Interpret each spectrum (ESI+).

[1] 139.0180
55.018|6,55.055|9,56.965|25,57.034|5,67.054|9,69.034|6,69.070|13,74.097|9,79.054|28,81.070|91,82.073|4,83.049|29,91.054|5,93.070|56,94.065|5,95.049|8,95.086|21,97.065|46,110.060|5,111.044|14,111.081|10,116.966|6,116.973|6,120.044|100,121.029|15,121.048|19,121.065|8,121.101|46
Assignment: By mass alone: 57.034 C3H5O+, 55.055 C4H7+. RT 164 s.

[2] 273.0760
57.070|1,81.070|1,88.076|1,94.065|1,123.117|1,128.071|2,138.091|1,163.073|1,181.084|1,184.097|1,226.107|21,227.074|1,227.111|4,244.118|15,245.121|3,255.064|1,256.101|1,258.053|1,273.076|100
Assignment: Ion formula probably C15H13O5+. This scan alone may not settle the call. RT 169 s.

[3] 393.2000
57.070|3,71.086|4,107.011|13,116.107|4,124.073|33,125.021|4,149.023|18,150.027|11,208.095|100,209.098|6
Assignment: Ion formula probably C18H30N2NaO6+. RT 170 s.
Peaks: 208.095 C9H15NNaO3+ | 149.023 C8H5O3+ | 125.021 C4H6NaO3+ | 124.073 C5H11NNaO+ | 107.011 C4H4NaO2+

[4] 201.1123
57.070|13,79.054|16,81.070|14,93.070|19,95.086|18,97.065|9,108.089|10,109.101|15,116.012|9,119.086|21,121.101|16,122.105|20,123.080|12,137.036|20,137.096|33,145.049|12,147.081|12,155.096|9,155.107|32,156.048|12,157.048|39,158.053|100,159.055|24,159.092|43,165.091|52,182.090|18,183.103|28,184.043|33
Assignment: C10H17O4+; most likely C10H16O4 as [M+H]+. No structure assigned. RT 170 s.

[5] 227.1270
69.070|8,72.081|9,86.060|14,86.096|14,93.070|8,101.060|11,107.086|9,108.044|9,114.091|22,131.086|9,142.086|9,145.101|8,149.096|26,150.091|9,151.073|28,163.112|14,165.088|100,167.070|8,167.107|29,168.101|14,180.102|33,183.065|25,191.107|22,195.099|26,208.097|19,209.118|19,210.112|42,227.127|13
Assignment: Losses from the precursor: H2O to 209.118, 2 H2O to 191.107, C2H4O2 to 167.107, CH2O2 + H2O to 163.112. By mass alone: 163.112 C11H15O+, 149.096 C10H13O+, 107.086 C8H11+, 101.060 C5H9O2+, 93.070 C7H9+, 86.096 C5H12N+, 72.081 C4H10N+, 69.070 C5H9+. RT 173 s.

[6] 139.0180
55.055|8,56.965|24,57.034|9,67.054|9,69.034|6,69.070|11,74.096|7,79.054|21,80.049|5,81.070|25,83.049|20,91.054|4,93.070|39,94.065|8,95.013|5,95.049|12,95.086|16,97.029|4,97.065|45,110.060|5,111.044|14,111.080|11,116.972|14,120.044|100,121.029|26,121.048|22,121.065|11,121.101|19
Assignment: By mass alone: 55.055 C4H7+. RT 179 s.

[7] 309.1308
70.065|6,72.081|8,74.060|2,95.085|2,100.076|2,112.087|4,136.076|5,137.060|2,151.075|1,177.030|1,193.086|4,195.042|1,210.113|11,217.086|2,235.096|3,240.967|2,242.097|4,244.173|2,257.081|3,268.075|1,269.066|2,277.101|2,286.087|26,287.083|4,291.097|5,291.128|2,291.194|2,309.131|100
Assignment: By mass alone: 136.076 C8H10NO+, 112.087 C5H10N3+, 100.076 C5H10NO+, 95.085 C7H11+, 74.060 C3H8NO+, 72.081 C4H10N+, 70.065 C4H8N+. RT 180 s.

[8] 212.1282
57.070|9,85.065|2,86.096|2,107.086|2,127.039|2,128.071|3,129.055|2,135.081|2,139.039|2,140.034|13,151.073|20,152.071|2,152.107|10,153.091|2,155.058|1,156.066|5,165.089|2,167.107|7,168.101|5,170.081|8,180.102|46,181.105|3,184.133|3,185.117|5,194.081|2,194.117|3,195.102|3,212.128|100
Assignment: C11H18NO3+; most likely C11H17NO3 as [M+H]+. No structure assigned. RT 182 s.
Peaks: 212.128 precursor | 195.102 C11H15O3+ (loss of NH3) | 194.117 C11H16NO2+ (loss of H2O) | 185.117 C10H17O3+ (loss of HCN) | 184.133 C10H18NO2+ (loss of CO) | 180.102 C10H14NO2+ (loss of CH4O) | 170.081 C8H12NO3+ (loss of C3H6) | 168.101 C9H14NO2+ (loss of C2H4O) | 167.107 C10H15O2+ (loss of CH3NO) | 156.066 C7H10NO3+ (loss of C4H8) | 153.091 C9H13O2+ (loss of C2H5NO) | 152.107 C9H14NO+ (loss of C2H4O2) | 140.034 C6H6NO3+ (loss of C5H12) | 139.039 C7H7O3+ (loss of C4H11N) | 129.055 C6H9O3+ (loss of C5H9N) | 128.071 C6H10NO2+ (loss of C5H8O) | 127.039 C6H7O3+ (loss of C5H11N) | 107.086 C8H11+ | 57.070 C4H9+

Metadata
Organism: Alternaria
Instrument: Q Exactive
Study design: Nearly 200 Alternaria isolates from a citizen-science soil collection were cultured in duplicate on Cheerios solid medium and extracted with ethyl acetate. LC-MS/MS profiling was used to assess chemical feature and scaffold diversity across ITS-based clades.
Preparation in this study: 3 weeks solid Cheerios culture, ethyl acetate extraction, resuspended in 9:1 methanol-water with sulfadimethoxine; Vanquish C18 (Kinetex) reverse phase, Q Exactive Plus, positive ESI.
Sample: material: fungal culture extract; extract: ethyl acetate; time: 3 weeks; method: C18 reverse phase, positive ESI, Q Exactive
Study: Chemical and Genetic Fungal Diversity
